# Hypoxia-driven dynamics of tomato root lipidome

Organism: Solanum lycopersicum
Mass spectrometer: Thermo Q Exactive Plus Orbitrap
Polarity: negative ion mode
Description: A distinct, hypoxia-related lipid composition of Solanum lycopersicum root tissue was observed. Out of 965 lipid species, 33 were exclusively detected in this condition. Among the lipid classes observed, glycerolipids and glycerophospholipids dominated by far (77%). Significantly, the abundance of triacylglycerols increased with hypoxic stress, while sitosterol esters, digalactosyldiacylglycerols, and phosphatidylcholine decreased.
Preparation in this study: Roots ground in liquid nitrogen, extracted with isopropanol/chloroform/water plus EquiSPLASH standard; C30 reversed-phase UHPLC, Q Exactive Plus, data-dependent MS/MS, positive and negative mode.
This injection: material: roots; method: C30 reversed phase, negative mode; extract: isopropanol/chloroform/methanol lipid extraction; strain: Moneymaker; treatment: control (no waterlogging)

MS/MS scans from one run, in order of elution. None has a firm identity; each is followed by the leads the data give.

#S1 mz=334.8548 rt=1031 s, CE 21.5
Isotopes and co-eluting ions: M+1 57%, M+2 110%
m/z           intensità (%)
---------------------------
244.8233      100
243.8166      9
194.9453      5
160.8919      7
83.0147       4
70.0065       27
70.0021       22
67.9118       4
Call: Likely inorganic or metal-containing ion. (p = 0.80)

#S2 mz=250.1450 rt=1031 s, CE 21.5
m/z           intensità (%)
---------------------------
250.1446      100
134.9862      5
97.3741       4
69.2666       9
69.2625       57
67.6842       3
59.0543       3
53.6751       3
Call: Likely inorganic or metal-containing ion. This scan alone may not settle the call. (p = 0.78)

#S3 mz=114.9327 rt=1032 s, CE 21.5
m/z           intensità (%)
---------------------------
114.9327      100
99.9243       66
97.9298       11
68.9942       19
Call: Likely inorganic or metal-containing ion. This scan alone may not settle the call. (p = 0.78)

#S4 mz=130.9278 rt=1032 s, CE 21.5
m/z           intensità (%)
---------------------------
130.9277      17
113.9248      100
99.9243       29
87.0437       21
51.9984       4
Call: Likely inorganic or metal-containing ion. (p = 0.80)

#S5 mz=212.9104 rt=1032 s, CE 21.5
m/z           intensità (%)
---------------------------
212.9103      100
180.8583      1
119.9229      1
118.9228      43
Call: Likely inorganic or metal-containing ion. (p = 0.80)

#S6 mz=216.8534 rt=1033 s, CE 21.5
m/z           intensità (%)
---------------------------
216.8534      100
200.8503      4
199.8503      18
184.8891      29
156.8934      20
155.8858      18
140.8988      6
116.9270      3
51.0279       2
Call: Likely inorganic or metal-containing ion. (p = 0.80)

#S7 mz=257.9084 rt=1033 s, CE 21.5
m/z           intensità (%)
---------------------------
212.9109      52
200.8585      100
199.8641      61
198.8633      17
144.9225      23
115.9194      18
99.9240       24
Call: Likely inorganic or metal-containing ion. (p = 0.80)

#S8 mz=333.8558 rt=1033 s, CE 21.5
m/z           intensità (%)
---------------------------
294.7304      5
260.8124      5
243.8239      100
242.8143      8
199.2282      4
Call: Likely inorganic or metal-containing ion. This scan alone may not settle the call. (p = 0.78)
